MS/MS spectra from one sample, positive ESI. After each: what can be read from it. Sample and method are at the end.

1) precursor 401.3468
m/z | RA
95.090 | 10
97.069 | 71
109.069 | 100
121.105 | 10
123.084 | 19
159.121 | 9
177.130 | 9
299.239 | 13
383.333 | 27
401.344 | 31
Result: C27H45O2+; most likely C27H44O2 as [M+H]+. No structure assigned. Some main peaks are unassigned, so the spectrum may be mixed. Eluted at 8.2 min.

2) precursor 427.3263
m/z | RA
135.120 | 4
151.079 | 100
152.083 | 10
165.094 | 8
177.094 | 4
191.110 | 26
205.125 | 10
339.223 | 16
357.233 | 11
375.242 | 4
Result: C28H43O3+; most likely C28H42O3 as [M+H]+. No structure assigned. Some main peaks are unassigned, so the spectrum may be mixed. Eluted at 7.3 min.

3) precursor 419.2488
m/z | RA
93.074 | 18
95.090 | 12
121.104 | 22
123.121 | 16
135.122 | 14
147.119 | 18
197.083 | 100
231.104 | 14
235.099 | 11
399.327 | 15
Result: Ion formula probably C24H35O6+. A better scan would help confirm this. Eluted at 7.0 min.

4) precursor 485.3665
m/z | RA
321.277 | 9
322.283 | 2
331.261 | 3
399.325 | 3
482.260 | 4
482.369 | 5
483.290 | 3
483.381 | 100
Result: Ion formula probably C29H50NaO4+. Another ion of the same compound would help confirm this. Some main peaks are unassigned, so the spectrum may be mixed. Eluted at 8.2 min.

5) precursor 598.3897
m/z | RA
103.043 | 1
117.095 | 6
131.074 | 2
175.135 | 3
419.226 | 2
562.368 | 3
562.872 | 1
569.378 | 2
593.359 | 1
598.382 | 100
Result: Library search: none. No formula scored well. Mass differences fit 2 H2O to 562.368. Eluted at 7.6 min.

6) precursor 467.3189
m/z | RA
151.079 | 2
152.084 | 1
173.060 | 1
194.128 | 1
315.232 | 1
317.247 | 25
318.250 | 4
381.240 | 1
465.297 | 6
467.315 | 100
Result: Ion formula probably C28H44NaO4+. A better scan would help confirm this. Confidence 0.64. Eluted at 7.3 min.

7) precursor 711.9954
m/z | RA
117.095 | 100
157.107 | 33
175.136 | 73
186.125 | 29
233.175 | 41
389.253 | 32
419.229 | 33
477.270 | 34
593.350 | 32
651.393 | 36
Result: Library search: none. No formula scored well. Eluted at 8.4 min.

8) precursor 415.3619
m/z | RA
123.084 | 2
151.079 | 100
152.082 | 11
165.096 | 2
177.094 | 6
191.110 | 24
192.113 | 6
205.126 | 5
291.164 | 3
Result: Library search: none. Candidate ion formulas, none certain: C25H51O2S+ 0.10. Eluted at 8.7 min.

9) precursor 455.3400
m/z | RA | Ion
107.089 | 1 | 
115.041 | 11 | C5H7O3+
121.102 | 2 | C9H13+
133.104 | 1 | 
151.079 | 1 | 
159.121 | 1 | 
165.095 | 4 | 
363.290 | 2 | 
453.261 | 3 | 
455.335 | 100 | precursor
Result: Ion formula probably C24H48NaO6+. Confidence 0.54. Eluted at 7.4 min.

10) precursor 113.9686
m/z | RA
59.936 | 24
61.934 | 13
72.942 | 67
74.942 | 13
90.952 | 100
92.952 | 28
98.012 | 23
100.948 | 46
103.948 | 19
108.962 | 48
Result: Reads as inorganic or metal-containing ion. Confidence 0.80. Eluted at 12.4 min.

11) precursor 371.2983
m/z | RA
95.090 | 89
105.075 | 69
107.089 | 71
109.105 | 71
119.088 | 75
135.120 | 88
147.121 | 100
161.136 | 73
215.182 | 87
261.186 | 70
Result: Ion formula probably C25H39O2+. A better scan would help confirm this. Eluted at 7.1 min.

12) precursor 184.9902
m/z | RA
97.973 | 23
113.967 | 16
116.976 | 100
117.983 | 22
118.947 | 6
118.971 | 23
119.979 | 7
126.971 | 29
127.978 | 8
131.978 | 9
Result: Reads as inorganic or metal-containing ion. Confidence 0.80. Eluted at 12.4 min.

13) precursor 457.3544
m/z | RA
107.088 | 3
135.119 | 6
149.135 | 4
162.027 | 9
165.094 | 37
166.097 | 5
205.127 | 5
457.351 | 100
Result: Ion formula probably C26H49O6+. A better scan would help confirm this. Eluted at 8.1 min.

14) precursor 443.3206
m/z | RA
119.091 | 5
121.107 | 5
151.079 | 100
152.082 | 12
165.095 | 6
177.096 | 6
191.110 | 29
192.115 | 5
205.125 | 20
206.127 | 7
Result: Ion formula probably C28H43O4+. A better scan would help confirm this. Some main peaks are unassigned, so the spectrum may be mixed. Eluted at 7.9 min.

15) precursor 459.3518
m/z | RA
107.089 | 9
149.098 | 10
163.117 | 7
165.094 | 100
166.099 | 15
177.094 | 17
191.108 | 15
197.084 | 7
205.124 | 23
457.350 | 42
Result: Composition C29H47O4+; not identified further. A better scan would help confirm this. Some main peaks are unassigned, so the spectrum may be mixed. Eluted at 8.2 min.

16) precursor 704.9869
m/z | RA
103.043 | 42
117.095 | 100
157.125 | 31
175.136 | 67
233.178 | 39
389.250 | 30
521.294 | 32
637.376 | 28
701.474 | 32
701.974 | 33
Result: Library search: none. Candidate ion formulas, none certain: C19H22BrF3KN4O14+ 1.00. Top candidate: [M+K]+ of C19H22BrF3N4O14. Eluted at 8.2 min.

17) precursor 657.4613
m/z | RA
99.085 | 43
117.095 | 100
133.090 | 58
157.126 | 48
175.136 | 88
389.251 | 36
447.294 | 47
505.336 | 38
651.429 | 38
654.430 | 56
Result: Ion formula probably C34H66NaO10+. This spectrum alone may not be enough to confirm it. Some main peaks are unassigned, so the spectrum may be mixed. Eluted at 9.6 min.

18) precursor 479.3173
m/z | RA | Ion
95.089 | 2 | 
109.104 | 3 | 
165.095 | 5 | 
187.040 | 3 | C11H7O3+
327.194 | 3 | C19H28NaO3+
341.303 | 2 | 
395.258 | 14 | 
396.262 | 5 | 
461.309 | 3 | C29H42NaO3+
479.315 | 100 | precursor
Result: C29H44NaO4+; most likely C29H44O4 as [M+Na]+. No structure assigned. Confidence 0.75. Eluted at 7.7 min.
Possible structures for C29H44O4 [M+Na]+ (probability): CC(C)=CC(O)C(O)C(C)=CCCC(C)=CCCC1(C)CCc2c(C)c(O)c(C)c(C)c2O1 (in silico), p=0.08 | CC(=CCCC(C)=CCCC1(C)CCc2c(C)c(O)c(C)c(C)c2O1)CCC=C(CO)CO, p=0.04 | none of these, p=0.88

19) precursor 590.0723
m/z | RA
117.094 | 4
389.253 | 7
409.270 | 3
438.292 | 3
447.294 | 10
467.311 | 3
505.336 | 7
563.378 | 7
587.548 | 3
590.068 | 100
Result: Reads as inorganic or metal-containing ion. A better scan would help confirm this. Confidence 0.75. Eluted at 10.1 min.

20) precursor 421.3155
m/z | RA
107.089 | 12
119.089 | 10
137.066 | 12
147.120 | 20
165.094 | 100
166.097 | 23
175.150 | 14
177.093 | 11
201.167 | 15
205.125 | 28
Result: Ion formula probably C29H41O2+. A better scan would help confirm this. Some main peaks are unassigned, so the spectrum may be mixed. Eluted at 7.7 min.

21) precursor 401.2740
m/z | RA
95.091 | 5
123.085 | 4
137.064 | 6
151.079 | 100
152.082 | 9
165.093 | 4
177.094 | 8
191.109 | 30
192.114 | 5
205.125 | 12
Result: Ion formula probably C25H37O4+. Some main peaks are unassigned, so the spectrum may be mixed. Eluted at 7.2 min.

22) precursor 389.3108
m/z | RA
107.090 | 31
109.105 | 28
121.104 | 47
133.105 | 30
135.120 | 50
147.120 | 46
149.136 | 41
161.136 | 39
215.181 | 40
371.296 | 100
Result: Composition C25H41O3+; not identified further. A better scan would help confirm this. Some main peaks are unassigned, so the spectrum may be mixed. Eluted at 7.1 min.

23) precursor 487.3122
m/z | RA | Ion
95.090 | 12 | 
107.091 | 14 | 
109.106 | 10 | 
123.122 | 13 | 
151.080 | 9 | 
197.084 | 100 | C10H13O4+
198.088 | 11 | 
231.106 | 10 | 
235.100 | 9 | C13H15O4+
263.133 | 9 | 
Result: Ion formula probably C29H43O6+. A better scan would help confirm this. Confidence 0.77. Eluted at 8.0 min.

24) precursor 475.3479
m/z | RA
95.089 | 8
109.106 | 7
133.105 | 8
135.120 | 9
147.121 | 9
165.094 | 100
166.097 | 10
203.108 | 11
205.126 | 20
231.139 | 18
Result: C29H47O5+; most likely C29H46O5 as [M+H]+. No structure assigned. Some main peaks are unassigned, so the spectrum may be mixed. Eluted at 7.0 min.

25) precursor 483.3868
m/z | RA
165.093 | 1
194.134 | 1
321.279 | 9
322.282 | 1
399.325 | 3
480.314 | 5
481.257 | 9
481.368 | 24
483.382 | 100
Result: Ion formula probably C30H52NaO3+. A better scan would help confirm this. Eluted at 8.2 min.

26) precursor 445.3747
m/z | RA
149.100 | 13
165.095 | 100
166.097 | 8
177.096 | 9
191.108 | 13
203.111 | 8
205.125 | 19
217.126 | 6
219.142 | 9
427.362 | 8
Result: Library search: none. Candidate ion formulas, none certain: C26H53O3S+ 0.23. Eluted at 8.3 min.

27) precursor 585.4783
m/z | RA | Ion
131.075 | 12 | 
235.206 | 11 | C16H27O+
253.218 | 11 | C16H29O2+
261.223 | 26 | C18H29O+
279.234 | 100 | C18H31O2+
280.238 | 17 | 
297.244 | 27 | C18H33O3+
547.348 | 14 | 
583.358 | 51 | 
583.861 | 29 | 
Result: Ion formula probably C34H65O7+. Eluted at 7.5 min.

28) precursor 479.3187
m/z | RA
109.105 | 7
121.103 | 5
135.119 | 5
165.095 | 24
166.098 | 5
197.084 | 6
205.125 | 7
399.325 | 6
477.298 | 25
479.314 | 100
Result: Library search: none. No formula scored well. Eluted at 8.2 min.

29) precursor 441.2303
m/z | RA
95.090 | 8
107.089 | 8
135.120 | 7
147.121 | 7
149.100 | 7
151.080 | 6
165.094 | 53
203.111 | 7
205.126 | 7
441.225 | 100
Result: Ion formula probably C24H34NaO6+. A better scan would help confirm this. Eluted at 7.0 min.

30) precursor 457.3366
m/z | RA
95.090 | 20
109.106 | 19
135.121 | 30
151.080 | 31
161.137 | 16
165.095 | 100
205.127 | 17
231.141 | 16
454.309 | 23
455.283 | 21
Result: Ion formula probably C29H45O4+. A better scan would help confirm this. Some main peaks are unassigned, so the spectrum may be mixed. Eluted at 7.0 min.

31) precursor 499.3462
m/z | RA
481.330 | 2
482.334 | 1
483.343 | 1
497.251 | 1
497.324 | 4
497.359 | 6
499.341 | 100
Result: Ion formula probably C29H48NaO5+. A better scan would help confirm this. Eluted at 8.1 min.

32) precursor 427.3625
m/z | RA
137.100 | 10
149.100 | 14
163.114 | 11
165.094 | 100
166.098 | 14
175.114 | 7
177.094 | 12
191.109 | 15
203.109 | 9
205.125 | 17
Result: Ion formula probably C29H47O2+. A better scan would help confirm this. Some main peaks are unassigned, so the spectrum may be mixed. Eluted at 8.4 min.

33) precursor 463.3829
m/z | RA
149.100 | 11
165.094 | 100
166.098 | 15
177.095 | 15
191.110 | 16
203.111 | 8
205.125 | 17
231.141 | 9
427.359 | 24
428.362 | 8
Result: Ion formula probably C29H51O4+. Another ion of the same compound would help confirm this. Some main peaks are unassigned, so the spectrum may be mixed. Eluted at 8.3 min.

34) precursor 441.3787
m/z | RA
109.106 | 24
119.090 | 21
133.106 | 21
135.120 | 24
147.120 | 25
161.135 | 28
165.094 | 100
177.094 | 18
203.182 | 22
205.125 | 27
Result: Ion formula probably C30H49O2+. Some main peaks are unassigned, so the spectrum may be mixed. Eluted at 7.7 min.

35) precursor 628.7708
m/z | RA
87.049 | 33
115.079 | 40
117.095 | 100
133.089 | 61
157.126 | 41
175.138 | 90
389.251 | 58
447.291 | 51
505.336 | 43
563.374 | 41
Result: Reads as siloxane background ion. A better scan would help confirm this. Confidence 0.88. Eluted at 9.0 min.

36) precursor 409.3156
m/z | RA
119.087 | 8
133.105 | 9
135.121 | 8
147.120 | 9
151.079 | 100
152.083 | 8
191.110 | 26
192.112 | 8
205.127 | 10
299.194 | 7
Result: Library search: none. Candidate ion formulas, none certain: C25H45O2S+ 0.51. Top candidate: [M+H]+ of C25H44O2S. Under C25H45O2S+: main product ions: 205.127 C10H21O2S+, 191.110 C9H19O2S+, 151.079 C6H15O2S+, 133.105 C7H17S+, 119.087 C9H11+. Eluted at 8.0 min.

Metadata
Source: Mus musculus
MS platform: impact
Study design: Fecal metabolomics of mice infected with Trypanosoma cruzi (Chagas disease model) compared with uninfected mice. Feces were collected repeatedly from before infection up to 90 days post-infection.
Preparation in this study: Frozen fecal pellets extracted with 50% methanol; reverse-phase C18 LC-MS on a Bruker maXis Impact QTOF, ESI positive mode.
Sample: latitude and longitude as deposited: 32.84 N, 117.26 W; extract: 50% methanol; health: healthy; treatment: uninfected control; method: LC-MS C18 positive ESI, maXis Impact; infection phase: post; time: day 3 post-infection; material: feces
Tags: Chagas, fecal, Trypanosoma cruzi
MassIVE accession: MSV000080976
